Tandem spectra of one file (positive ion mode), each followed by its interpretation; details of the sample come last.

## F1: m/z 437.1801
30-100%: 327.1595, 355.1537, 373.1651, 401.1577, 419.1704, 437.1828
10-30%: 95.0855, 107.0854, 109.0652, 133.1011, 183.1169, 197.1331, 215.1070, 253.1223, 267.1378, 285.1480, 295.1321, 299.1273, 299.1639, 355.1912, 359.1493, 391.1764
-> Composition C22H29O9+; not identified further. RT = 5.7 min.
Annotated peaks: 437.1828 C22H29O9+ (precursor); 419.1704 C22H27O8+ (loss of H2O); 391.1764 C21H27O7+ (loss of CH2O2); 373.1651 C21H25O6+ (loss of CH2O2 + H2O); 359.1493 C20H23O6+ (loss of C2H6O3); 355.1537 C21H23O5+ (loss of CH6O4); 327.1595 C20H23O4+; 299.1639 C19H23O3+; 299.1273 C18H19O4+; 295.1321 C19H19O3+; 285.1480 C18H21O3+; 267.1378 C18H19O2+; 253.1223 C17H17O2+; 215.1070 C14H15O2+; 197.1331 C15H17+; 183.1169 C14H15+; 133.1011 C10H13+; 109.0652 C7H9O+; 107.0854 C8H11+; 95.0855 C7H11+

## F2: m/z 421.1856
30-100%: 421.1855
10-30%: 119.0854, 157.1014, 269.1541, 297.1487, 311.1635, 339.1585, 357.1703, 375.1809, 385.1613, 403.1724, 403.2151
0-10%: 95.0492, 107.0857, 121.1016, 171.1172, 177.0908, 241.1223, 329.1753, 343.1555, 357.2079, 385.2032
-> Ion C22H29O8+, likely [M+H]+ of C22H28O8; structure open. RT = 6.5 min.
Annotated peaks: 421.1855 C22H29O8+ (precursor); 375.1809 C21H27O6+ (loss of CH2O2); 357.1703 C21H25O5+ (loss of CH2O2 + H2O); 339.1585 C21H23O4+ (loss of CH6O4); 329.1753 C20H25O4+ (loss of C2H4O4); 311.1635 C20H23O3+; 297.1487 C19H21O3+; 269.1541 C18H21O2+; 241.1223 C16H17O2+; 177.0908 C11H13O2+; 171.1172 C13H15+; 121.1016 C9H13+; 119.0854 C9H11+; 107.0857 C8H11+; 95.0492 C6H7O+
Candidates for C22H28O8 [M+H]+, with the chance of each: CC1CC12C(=O)C1=C(C(=O)C2O)C2(C)CCCC(C)(CC(=O)O)C2C(O)C1OC=O (10%); something else (90%)

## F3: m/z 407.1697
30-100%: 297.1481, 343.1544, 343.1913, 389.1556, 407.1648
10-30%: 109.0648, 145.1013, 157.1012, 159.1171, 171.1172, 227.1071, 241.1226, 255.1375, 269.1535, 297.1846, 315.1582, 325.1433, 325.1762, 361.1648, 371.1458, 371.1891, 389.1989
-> Losses from the precursor: CH2O2 to 361.1648, CH2O2 + H2O to 343.1544, C6H12O6 to 227.1071. Low-mass fragments fit 171.1172 C13H15+, 159.1171 C12H15+, 145.1013 C11H13+, 109.0648 C7H9O+. Formula: undetermined. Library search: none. RT = 6.4 min

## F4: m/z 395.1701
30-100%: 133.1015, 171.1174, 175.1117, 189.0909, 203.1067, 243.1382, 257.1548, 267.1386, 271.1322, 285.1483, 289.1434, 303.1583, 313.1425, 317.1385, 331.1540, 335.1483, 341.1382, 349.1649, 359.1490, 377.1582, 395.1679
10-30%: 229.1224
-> Losses from the precursor: 2 H2O to 359.1490, CH2O2 to 349.1649, C2H4O2 to 335.1483, CH2O2 + H2O to 331.1540. Low-mass fragments fit 171.1174 C13H15+, 133.1015 C10H13+. Formula: undetermined. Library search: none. RT = 6.0 min

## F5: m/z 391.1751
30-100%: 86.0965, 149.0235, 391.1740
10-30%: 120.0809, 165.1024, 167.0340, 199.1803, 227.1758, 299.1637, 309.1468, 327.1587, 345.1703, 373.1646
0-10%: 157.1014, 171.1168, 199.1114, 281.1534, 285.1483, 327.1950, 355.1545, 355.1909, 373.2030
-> Losses from the precursor: H2O to 373.1646, CH2O2 to 345.1703, CH2O2 + H2O to 327.1587. Low-mass fragments fit 171.1168 C13H15+, 165.1024 C9H13N2O+, 120.0809 C8H10N+, 86.0965 C5H12N+. Commonly read as 86.0965 (leucine or isoleucine immonium), though other structures fit. Formula: undetermined. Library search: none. RT = 6.4 min

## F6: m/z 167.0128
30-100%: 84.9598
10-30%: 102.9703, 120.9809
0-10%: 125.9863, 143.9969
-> Likely inorganic or metal-containing ion. RT = 8.6 min

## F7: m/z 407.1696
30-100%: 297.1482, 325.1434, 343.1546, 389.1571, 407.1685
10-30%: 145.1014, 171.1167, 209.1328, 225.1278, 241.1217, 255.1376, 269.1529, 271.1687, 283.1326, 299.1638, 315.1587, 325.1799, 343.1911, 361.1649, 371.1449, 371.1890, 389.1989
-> Ion C21H27O8+, likely [M+H]+ of C21H26O8; structure open. RT = 5.9 min.
Annotated peaks: 407.1685 C21H27O8+ (precursor); 361.1649 C20H25O6+ (loss of CH2O2); 343.1546 C20H23O5+ (loss of CH2O2 + H2O); 325.1434 C20H21O4+ (loss of CH6O4); 315.1587 C19H23O4+ (loss of C2H4O4); 299.1638 C19H23O3+; 297.1482 C19H21O3+; 283.1326 C18H19O3+; 271.1687 C18H23O2+; 269.1529 C18H21O2+; 255.1376 C17H19O2+; 241.1217 C16H17O2+; 225.1278 C16H17O+; 209.1328 C16H17+; 171.1167 C13H15+; 145.1014 C11H13+

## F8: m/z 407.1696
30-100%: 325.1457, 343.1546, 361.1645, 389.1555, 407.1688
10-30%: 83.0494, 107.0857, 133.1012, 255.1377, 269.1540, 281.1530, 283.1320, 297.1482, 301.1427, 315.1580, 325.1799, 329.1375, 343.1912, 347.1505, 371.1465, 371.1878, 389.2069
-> Ion C21H27O8+, likely [M+H]+ of C21H26O8; structure open. RT = 5.8 min.
Annotated peaks: 407.1688 C21H27O8+ (precursor); 361.1645 C20H25O6+ (loss of CH2O2); 343.1546 C20H23O5+ (loss of CH2O2 + H2O); 329.1375 C19H21O5+ (loss of C2H6O3); 301.1427 C18H21O4+; 297.1482 C19H21O3+; 281.1530 C19H21O2+; 269.1540 C18H21O2+; 255.1377 C17H19O2+; 133.1012 C10H13+; 107.0857 C8H11+; 83.0494 C5H7O+

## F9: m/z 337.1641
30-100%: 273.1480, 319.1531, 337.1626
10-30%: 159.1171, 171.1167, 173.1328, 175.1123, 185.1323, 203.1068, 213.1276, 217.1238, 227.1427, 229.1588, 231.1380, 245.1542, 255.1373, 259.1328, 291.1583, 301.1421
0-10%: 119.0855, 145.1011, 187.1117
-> Losses from the precursor: H2O to 319.1531, 2 H2O to 301.1421, CH2O2 to 291.1583, CH2O2 + H2O to 273.1480. Low-mass fragments fit 173.1328 C13H17+, 171.1167 C13H15+, 159.1171 C12H15+, 145.1011 C11H13+, 119.0855 C9H11+. Formula: undetermined. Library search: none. RT = 6.3 min

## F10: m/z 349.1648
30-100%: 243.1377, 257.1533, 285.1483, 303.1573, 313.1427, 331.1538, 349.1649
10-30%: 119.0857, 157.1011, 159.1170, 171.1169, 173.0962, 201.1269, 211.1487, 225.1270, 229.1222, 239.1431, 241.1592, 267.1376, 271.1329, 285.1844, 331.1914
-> Ion C19H25O6+, likely [M+H]+ of C19H24O6; structure open. RT = 6.4 min.
Annotated peaks: 349.1649 C19H25O6+ (precursor); 331.1538 C19H23O5+ (loss of H2O); 313.1427 C19H21O4+ (loss of 2 H2O); 285.1483 C18H21O3+ (loss of CH2O2 + H2O); 271.1329 C17H19O3+ (loss of C2H6O3); 267.1376 C18H19O2+ (loss of CH6O4); 257.1533 C17H21O2+ (loss of C2H4O4); 243.1377 C16H19O2+; 241.1592 C17H21O+; 239.1431 C17H19O+; 229.1222 C15H17O2+; 225.1270 C16H17O+; 211.1487 C16H19+; 201.1269 C14H17O+; 173.0962 C12H13O+; 171.1169 C13H15+; 159.1170 C12H15+; 119.0857 C9H11+

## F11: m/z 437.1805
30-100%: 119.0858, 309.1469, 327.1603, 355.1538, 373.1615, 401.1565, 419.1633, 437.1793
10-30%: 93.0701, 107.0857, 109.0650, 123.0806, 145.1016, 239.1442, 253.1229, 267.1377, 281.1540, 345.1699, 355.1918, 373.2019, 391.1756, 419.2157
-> Ion C22H29O9+, likely [M+H]+ of C22H28O9; structure open. Class: Prenol lipids. RT = 6.1 min.
Annotated peaks: 437.1793 C22H29O9+ (precursor); 391.1756 C21H27O7+ (loss of CH2O2); 355.1538 C21H23O5+ (loss of CH6O4); 345.1699 C20H25O5+ (loss of C2H4O4); 327.1603 C20H23O4+; 281.1540 C19H21O2+; 267.1377 C18H19O2+; 253.1229 C17H17O2+; 239.1442 C17H19O+; 145.1016 C11H13+; 123.0806 C8H11O+; 119.0858 C9H11+; 109.0650 C7H9O+; 107.0857 C8H11+; 93.0701 C7H9+

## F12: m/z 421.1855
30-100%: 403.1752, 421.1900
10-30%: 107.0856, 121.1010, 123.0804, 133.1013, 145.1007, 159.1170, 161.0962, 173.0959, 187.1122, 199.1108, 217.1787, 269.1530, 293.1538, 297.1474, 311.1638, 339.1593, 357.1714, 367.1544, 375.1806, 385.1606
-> Losses from the precursor: H2O to 403.1752, CH2O2 to 375.1806, 3 H2O to 367.1544. Low-mass fragments fit 159.1170 C12H15+, 145.1007 C11H13+, 133.1013 C10H13+, 123.0804 C8H11O+, 121.1010 C9H13+, 107.0856 C8H11+. Formula: undetermined. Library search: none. RT = 6.1 min

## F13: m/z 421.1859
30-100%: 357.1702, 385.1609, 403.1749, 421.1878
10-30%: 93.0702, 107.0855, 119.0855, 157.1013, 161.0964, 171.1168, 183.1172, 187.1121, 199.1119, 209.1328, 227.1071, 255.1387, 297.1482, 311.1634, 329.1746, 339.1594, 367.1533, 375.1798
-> Ion C22H29O8+, likely [M+H]+ of C22H28O8; structure open. RT = 6.4 min.
Annotated peaks: 421.1878 C22H29O8+ (precursor); 403.1749 C22H27O7+ (loss of H2O); 375.1798 C21H27O6+ (loss of CH2O2); 367.1533 C22H23O5+ (loss of 3 H2O); 357.1702 C21H25O5+ (loss of CH2O2 + H2O); 339.1594 C21H23O4+ (loss of CH6O4); 329.1746 C20H25O4+ (loss of C2H4O4); 311.1634 C20H23O3+; 297.1482 C19H21O3+; 255.1387 C17H19O2+; 227.1071 C15H15O2+; 209.1328 C16H17+; 199.1119 C14H15O+; 187.1121 C13H15O+; 183.1172 C14H15+; 171.1168 C13H15+; 161.0964 C11H13O+; 119.0855 C9H11+; 107.0855 C8H11+; 93.0702 C7H9+
Candidates for C22H28O8 [M+H]+, with the chance of each: CC1CC12C(=O)C1=C(C(=O)C2O)C2(C)CCCC(C)(CC(=O)O)C2C(O)C1OC=O (10%); something else (90%)

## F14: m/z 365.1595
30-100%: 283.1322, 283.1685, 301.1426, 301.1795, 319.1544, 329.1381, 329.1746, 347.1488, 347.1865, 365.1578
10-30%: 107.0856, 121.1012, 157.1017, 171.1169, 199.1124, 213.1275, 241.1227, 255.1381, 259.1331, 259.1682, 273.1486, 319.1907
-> Ion C19H25O7+, likely [M+H]+ of C19H24O7; structure open. RT = 6.3 min.
Annotated peaks: 365.1578 C19H25O7+ (precursor); 347.1488 C19H23O6+ (loss of H2O); 329.1381 C19H21O5+ (loss of 2 H2O); 319.1544 C18H23O5+ (loss of CH2O2); 283.1322 C18H19O3+ (loss of CH6O4); 273.1486 C17H21O3+ (loss of C2H4O4); 259.1331 C16H19O3+; 255.1381 C17H19O2+; 241.1227 C16H17O2+; 213.1275 C15H17O+; 199.1124 C14H15O+; 171.1169 C13H15+; 121.1012 C9H13+; 107.0856 C8H11+

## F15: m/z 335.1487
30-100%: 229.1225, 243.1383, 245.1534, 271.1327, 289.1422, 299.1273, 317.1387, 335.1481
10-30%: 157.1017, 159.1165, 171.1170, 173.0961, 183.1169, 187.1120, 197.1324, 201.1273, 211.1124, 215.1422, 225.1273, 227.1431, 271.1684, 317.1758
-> Ion C18H23O6+, likely [M+H]+ of C18H22O6; structure open. RT = 5.7 min.
Annotated peaks: 335.1481 C18H23O6+ (precursor); 317.1387 C18H21O5+ (loss of H2O); 299.1273 C18H19O4+ (loss of 2 H2O); 271.1327 C17H19O3+ (loss of CH2O2 + H2O); 245.1534 C16H21O2+ (loss of C2H2O4); 243.1383 C16H19O2+ (loss of C2H4O4); 229.1225 C15H17O2+; 227.1431 C16H19O+; 225.1273 C16H17O+; 215.1422 C15H19O+; 211.1124 C15H15O+; 201.1273 C14H17O+; 197.1324 C15H17+; 187.1120 C13H15O+; 183.1169 C14H15+; 173.0961 C12H13O+; 171.1170 C13H15+; 159.1165 C12H15+

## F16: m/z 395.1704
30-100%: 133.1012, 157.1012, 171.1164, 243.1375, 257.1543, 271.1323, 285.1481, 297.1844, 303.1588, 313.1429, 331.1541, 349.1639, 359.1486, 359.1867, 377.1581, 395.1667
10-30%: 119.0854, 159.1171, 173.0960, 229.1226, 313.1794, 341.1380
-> Losses from the precursor: 2 H2O to 359.1486, 3 H2O to 341.1380, CH2O2 + H2O to 331.1541. Low-mass fragments fit 171.1164 C13H15+, 159.1171 C12H15+, 133.1012 C10H13+, 119.0854 C9H11+. Formula: undetermined. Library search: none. RT = 6.2 min

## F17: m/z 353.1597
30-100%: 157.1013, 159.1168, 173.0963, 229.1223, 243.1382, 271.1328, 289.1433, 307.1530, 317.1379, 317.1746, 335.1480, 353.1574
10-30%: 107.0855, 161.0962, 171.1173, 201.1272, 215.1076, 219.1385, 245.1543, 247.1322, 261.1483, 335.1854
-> Losses from the precursor: 2 H2O to 317.1379, CH2O2 + H2O to 289.1433, C6H12O6 to 173.0963. Low-mass fragments fit 171.1173 C13H15+, 159.1168 C12H15+, 107.0855 C8H11+. Formula: undetermined. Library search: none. RT = 6.0 min

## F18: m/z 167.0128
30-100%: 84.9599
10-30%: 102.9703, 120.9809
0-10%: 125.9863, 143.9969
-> Likely inorganic or metal-containing ion. RT = 8.5 min

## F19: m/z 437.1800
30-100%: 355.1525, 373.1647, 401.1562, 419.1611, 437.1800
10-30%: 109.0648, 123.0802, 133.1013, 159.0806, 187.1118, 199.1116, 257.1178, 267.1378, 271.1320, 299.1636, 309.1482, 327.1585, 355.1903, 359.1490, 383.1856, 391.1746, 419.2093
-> Ion C22H29O9+, likely [M+H]+ of C22H28O9; structure open. Class: Prenol lipids. RT = 6.0 min.
Annotated peaks: 437.1800 C22H29O9+ (precursor); 391.1746 C21H27O7+ (loss of CH2O2); 373.1647 C21H25O6+ (loss of CH2O2 + H2O); 359.1490 C20H23O6+ (loss of C2H6O3); 327.1585 C20H23O4+; 309.1482 C20H21O3+; 299.1636 C19H23O3+; 267.1378 C18H19O2+; 257.1178 C16H17O3+; 199.1116 C14H15O+; 187.1118 C13H15O+; 159.0806 C11H11O+; 133.1013 C10H13+; 123.0802 C8H11O+; 109.0648 C7H9O+

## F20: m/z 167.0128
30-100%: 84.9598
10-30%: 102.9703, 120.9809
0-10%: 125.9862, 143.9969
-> Likely inorganic or metal-containing ion. RT = 8.1 min

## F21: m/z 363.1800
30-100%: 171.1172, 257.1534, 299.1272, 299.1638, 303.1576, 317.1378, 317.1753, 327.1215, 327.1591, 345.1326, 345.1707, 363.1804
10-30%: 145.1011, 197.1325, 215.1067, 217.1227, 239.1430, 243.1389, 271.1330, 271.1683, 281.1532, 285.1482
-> Ion C20H27O6+, likely [M+H]+ of C20H26O6; structure open. RT = 6.1 min.
Annotated peaks: 363.1804 C20H27O6+ (precursor); 345.1707 C20H25O5+ (loss of H2O); 327.1591 C20H23O4+ (loss of 2 H2O); 317.1753 C19H25O4+ (loss of CH2O2); 317.1378 C18H21O5+ (loss of C2H6O); 299.1638 C19H23O3+ (loss of CH2O2 + H2O); 299.1272 C18H19O4+ (loss of C2H8O2); 285.1482 C18H21O3+ (loss of C2H6O3); 281.1532 C19H21O2+ (loss of CH6O4); 271.1330 C17H19O3+ (loss of C3H8O3); 257.1534 C17H21O2+; 243.1389 C16H19O2+; 239.1430 C17H19O+; 217.1227 C14H17O2+; 215.1067 C14H15O2+; 197.1325 C15H17+; 171.1172 C13H15+; 145.1011 C11H13+

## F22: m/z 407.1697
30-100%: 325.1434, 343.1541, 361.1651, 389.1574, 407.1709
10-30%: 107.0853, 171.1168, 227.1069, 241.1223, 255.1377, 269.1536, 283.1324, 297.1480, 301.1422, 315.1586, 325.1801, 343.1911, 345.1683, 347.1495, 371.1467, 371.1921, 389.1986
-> Ion C21H27O8+, likely [M+H]+ of C21H26O8; structure open. RT = 5.7 min.
Annotated peaks: 407.1709 C21H27O8+ (precursor); 361.1651 C20H25O6+ (loss of CH2O2); 347.1495 C19H23O6+ (loss of C2H4O2); 343.1541 C20H23O5+ (loss of CH2O2 + H2O); 325.1434 C20H21O4+ (loss of CH6O4); 315.1586 C19H23O4+ (loss of C2H4O4); 297.1480 C19H21O3+; 283.1324 C18H19O3+; 269.1536 C18H21O2+; 255.1377 C17H19O2+; 241.1223 C16H17O2+; 227.1069 C15H15O2+; 171.1168 C13H15+; 107.0853 C8H11+

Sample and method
Source given for the study: environmental samples
Mass spectrometer: Q Exactive
Method: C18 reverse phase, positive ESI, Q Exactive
Material: seawater dissolved organic matter
Extract: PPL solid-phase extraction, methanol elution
Latitude and longitude as deposited: 34.85 N, 121.54 W
Title: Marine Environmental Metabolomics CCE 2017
